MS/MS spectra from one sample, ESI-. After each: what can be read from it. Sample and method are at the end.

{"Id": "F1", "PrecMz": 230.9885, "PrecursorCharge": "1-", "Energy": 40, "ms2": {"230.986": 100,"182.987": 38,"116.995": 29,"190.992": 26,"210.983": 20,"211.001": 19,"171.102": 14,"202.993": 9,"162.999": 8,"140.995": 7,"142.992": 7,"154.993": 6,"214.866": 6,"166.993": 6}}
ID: Neutral losses: CO to 202.993. No formula scored well. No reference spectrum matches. Retention 5.8 min.

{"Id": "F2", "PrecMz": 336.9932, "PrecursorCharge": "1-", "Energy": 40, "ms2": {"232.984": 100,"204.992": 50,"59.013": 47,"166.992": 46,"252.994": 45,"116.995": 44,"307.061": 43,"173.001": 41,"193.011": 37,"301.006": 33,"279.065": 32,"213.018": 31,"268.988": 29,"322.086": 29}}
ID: No formula scored well. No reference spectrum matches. The spectrum may be mixed. Retention 5.7 min.

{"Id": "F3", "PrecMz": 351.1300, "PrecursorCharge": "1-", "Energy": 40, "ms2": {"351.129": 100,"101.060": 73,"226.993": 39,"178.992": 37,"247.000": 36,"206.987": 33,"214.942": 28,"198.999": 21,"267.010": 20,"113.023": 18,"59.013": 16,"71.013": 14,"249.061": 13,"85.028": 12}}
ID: Likely formula C14H24O10 ([M-H]-, ion C14H23O10-). The spectrum may be mixed. Retention 5.7 min.

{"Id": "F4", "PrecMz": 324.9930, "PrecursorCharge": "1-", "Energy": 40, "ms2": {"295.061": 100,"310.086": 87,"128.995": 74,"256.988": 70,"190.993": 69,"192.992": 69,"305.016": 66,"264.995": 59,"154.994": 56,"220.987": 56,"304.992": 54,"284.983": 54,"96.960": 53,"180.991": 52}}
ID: Reads as metal adduct ion. The spectrum may be mixed. Retention 5.7 min.

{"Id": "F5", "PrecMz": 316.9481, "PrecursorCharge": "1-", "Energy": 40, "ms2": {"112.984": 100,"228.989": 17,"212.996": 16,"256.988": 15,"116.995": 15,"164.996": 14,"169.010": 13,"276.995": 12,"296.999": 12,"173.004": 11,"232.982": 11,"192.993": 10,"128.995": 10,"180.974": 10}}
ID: Probably not a sample metabolite as such: salt cluster ion, C5HO6F6Na2-. A better scan would help confirm this. The spectrum may be mixed. Retention 5.7 min.

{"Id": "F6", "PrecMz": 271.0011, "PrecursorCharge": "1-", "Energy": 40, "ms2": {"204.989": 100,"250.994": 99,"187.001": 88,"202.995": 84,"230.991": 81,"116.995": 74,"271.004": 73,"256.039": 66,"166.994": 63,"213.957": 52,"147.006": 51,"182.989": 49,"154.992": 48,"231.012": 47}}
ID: Neutral losses: HF to 250.994. No formula scored well. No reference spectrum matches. The spectrum may be mixed. Retention 5.7 min.

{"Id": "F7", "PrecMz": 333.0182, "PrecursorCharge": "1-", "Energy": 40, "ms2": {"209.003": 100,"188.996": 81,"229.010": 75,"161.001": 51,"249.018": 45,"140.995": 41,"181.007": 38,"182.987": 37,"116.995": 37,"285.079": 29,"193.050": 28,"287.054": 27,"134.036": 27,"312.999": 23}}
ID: Probably not a sample metabolite as such: cobalt adduct ion, CoC7H18N2O7S-. The spectrum may be mixed. Retention 5.7 min.

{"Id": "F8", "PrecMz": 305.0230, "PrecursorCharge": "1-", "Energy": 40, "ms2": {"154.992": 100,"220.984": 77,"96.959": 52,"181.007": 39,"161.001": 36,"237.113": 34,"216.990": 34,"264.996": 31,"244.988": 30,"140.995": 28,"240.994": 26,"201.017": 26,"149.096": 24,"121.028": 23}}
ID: No formula scored well. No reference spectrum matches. The spectrum may be mixed. Retention 5.7 min.

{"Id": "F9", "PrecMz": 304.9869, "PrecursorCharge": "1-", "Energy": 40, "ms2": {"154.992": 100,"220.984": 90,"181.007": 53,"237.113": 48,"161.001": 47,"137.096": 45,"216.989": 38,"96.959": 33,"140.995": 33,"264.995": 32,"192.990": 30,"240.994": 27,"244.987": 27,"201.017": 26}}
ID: No formula scored well. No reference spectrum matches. The spectrum may be mixed. Retention 5.7 min.

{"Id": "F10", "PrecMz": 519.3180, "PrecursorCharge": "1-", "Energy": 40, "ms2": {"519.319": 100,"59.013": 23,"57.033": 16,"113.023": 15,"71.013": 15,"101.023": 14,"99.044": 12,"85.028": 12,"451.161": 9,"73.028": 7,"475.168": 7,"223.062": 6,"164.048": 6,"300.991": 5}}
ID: No formula scored well. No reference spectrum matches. Retention 5.7 min.

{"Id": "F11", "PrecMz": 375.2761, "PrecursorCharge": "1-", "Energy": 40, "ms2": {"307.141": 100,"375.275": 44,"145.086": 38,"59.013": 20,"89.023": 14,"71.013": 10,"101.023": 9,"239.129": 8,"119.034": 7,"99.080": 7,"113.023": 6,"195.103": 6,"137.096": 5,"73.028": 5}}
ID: Best ion formula, uncertain: C20H39O6-. A better scan would help confirm this. The spectrum may be mixed. Retention 5.7 min.

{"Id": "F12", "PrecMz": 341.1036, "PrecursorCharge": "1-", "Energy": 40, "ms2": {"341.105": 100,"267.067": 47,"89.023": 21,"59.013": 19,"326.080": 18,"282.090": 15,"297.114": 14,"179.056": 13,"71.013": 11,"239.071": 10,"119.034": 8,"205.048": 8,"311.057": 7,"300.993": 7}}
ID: No formula scored well. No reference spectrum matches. The spectrum may be mixed. Retention 5.7 min.

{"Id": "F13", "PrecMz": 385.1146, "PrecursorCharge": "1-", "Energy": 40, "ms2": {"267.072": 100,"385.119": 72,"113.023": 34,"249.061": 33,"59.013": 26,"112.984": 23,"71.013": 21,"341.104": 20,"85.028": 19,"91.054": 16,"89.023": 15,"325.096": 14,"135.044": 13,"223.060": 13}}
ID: No formula scored well. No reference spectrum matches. The spectrum may be mixed. Retention 5.7 min.

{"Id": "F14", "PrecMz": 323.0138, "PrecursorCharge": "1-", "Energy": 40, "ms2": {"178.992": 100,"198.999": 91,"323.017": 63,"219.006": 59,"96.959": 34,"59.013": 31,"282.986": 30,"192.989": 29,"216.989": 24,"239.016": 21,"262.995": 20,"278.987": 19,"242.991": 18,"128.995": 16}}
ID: No formula scored well. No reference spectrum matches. The spectrum may be mixed. Retention 5.7 min.

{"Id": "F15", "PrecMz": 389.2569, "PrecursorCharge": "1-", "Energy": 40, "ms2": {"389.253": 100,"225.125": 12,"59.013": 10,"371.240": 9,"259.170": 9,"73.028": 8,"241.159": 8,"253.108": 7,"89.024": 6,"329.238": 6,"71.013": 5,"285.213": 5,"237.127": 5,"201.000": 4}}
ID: No formula scored well. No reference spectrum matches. The spectrum may be mixed. Retention 5.6 min.

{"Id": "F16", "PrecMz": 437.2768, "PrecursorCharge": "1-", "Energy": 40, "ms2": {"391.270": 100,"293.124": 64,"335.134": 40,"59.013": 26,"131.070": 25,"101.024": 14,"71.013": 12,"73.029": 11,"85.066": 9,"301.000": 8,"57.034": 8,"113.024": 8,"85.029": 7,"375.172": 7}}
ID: No formula scored well. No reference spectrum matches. The spectrum may be mixed. Retention 5.7 min.

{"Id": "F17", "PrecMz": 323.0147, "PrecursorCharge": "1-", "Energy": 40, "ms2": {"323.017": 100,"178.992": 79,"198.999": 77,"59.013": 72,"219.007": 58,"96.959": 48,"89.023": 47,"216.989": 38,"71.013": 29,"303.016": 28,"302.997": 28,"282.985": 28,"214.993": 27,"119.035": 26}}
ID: No formula scored well. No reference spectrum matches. The spectrum may be mixed. Retention 5.7 min.

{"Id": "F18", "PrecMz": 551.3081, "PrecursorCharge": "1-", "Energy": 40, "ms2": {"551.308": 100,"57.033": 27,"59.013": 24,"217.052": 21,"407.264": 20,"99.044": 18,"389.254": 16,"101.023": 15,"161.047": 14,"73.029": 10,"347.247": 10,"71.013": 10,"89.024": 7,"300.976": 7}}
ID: Neutral losses: C6H10O5 to 389.254. No formula scored well. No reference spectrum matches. Retention 5.7 min.

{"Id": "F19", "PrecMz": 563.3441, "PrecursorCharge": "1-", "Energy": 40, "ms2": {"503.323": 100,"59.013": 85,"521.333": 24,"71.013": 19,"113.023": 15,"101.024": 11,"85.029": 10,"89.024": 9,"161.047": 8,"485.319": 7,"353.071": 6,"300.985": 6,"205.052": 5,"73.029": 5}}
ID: Tentative formulas, best first: C29H47N4O7- (score 0.09, explains 84%). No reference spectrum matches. Retention 5.7 min.

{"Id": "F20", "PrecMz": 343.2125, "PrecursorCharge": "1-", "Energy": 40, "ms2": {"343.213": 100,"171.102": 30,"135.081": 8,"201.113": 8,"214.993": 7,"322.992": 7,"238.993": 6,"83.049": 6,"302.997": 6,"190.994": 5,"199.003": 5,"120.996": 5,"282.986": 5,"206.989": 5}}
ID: Possibly a dimer of the ion at 171.102. Tentative formulas, best first: C18H31O6- (score 0.80, explains 21%). Top candidate: [M-H]- of C18H32O6. Assuming C18H31O6-: peaks explained: 171.102 C9H15O3-, 135.081 C9H11O-, 83.049 C5H7O-. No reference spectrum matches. The spectrum may be mixed. Retention 5.7 min.

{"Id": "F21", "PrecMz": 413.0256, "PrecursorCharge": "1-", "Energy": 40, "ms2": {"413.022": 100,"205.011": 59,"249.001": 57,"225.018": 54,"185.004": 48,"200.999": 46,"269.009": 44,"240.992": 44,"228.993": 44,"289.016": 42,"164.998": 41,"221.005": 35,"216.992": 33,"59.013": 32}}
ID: No formula scored well. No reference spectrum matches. The spectrum may be mixed. Retention 5.7 min.

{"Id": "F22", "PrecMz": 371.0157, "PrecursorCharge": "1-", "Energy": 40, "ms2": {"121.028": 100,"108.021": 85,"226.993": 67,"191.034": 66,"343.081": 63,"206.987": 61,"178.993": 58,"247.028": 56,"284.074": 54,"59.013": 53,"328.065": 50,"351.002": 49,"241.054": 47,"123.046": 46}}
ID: No formula scored well. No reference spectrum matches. The spectrum may be mixed. Retention 5.8 min.

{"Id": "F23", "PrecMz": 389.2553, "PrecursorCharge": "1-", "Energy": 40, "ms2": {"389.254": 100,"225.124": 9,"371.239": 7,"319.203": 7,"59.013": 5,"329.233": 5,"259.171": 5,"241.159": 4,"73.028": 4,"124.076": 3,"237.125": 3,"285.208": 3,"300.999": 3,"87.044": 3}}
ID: Neutral losses: C2H4O2 to 329.233. No formula scored well. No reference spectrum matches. The spectrum may be mixed. Retention 5.7 min.

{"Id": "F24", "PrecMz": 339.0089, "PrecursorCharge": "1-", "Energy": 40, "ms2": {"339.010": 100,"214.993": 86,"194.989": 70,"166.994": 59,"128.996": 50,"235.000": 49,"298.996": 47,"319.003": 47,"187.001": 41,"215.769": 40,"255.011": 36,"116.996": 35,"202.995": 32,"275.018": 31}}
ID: No formula scored well. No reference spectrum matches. Retention 5.6 min.

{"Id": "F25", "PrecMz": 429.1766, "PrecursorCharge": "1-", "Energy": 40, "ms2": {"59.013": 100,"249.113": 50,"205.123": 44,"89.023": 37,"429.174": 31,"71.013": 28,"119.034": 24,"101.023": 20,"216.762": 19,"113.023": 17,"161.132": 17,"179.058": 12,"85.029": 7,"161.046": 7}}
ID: Best ion formula, uncertain: C20H29O10-. A better scan would help confirm this. The spectrum may be mixed. Retention 5.7 min.
Peak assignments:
- 429.174 = C20H29O10- precursor
- 205.123 = C13H17O2-
- 161.132 = C12H17-
- 119.034 = C4H7O4-
- 113.023 = C5H5O3-
- 101.023 = C4H5O3-
- 89.023 = C3H5O3-
- 85.029 = C4H5O2-
- 71.013 = C3H3O2-
- 59.013 = C2H3O2-

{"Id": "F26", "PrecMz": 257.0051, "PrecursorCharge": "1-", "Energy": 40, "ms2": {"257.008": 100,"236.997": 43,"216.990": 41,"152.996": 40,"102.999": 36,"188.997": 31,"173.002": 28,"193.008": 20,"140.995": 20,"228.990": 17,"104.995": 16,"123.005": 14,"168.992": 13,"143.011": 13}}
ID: Neutral losses: HF to 236.997. No formula scored well. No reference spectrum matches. Retention 5.7 min.

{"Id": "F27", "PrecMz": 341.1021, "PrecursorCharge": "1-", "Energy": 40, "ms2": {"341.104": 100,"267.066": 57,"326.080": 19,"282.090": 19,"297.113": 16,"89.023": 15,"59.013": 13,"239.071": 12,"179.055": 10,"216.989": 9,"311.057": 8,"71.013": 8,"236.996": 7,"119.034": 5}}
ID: No formula scored well. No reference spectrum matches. Retention 5.7 min.

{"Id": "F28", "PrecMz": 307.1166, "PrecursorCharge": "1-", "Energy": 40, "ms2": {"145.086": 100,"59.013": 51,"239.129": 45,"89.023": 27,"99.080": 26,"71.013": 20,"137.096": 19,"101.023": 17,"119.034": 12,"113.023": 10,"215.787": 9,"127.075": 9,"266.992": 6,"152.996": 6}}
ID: Likely formula C13H20O4 ([M-H+HCOONa]-, ion C14H20NaO6-). Another ion of the same compound would help confirm this. The spectrum may be mixed. Retention 5.7 min.
Peak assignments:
- 145.086 = C7H13O3-
- 137.096 = C9H13O-
- 127.075 = C7H11O2-
- 119.034 = C4H7O4-
- 113.023 = C5H5O3-
- 101.023 = C4H5O3-
- 99.080 = C6H11O-
- 89.023 = C3H5O3-
- 71.013 = C3H3O2-
- 59.013 = C2H3O2-

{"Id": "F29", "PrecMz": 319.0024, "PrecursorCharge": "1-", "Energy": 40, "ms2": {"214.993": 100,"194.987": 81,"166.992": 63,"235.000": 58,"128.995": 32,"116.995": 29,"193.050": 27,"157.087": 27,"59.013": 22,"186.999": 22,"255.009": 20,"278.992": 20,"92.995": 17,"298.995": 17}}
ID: No formula scored well. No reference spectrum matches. The spectrum may be mixed. Retention 5.7 min.

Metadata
Sample origin: Triticum aestivum
Instrument: Thermo Q Exactive HF-X Orbitrap
Material: grain
Strain: Zhoumai 22
Extract: 80% methanol
Method: negative polarity, C18
This injection: chromatography: Reversed phase; Thermo Hypersil GOLD C18 (100 x 2.1mm, 1.9um); cultivar: ZM22
Project: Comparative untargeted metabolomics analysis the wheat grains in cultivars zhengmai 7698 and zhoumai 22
